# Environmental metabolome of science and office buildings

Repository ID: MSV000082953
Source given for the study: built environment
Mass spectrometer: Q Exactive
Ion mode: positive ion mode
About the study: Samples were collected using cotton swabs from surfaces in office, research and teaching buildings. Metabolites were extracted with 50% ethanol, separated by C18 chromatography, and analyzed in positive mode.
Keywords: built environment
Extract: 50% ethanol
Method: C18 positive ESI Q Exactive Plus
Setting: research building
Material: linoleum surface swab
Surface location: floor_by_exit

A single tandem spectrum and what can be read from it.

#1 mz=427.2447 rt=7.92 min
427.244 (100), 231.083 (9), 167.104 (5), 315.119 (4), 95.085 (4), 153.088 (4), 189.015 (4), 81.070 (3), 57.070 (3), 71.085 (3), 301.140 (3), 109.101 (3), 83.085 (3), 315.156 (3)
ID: Ion C24H36NaO5+, likely [M+Na]+ of C24H36O5; structure open. Likely class: Benzene and substituted derivatives. A better scan would help confirm this. Confidence 0.91.
Assigned peaks: 427.244 = C24H36NaO5+ (precursor); 315.156 = C17H24NaO4+; 315.119 = C16H20NaO5+; 301.140 = C16H22NaO4+; 189.015 = C8H6NaO4+; 167.104 = C8H16NaO2+; 153.088 = C7H14NaO2+; 109.101 = C8H13+; 95.085 = C7H11+; 83.085 = C6H11+; 81.070 = C6H9+; 71.085 = C5H11+; 57.070 = C4H9+
Ranked candidates for C24H36O5 [M+Na]+: CCCCC(CC)COC(=O)c1ccccc1C(=O)OCC(CC)CCC(C)=O (in silico) 0.08; 2-O-octanoyl 1-O-octyl benzene-1,2-dicarboxylate, CCCCCCCCOC(=O)c1ccccc1C(=O)OC(=O)CCCCCCC 0.04; none of these 0.88
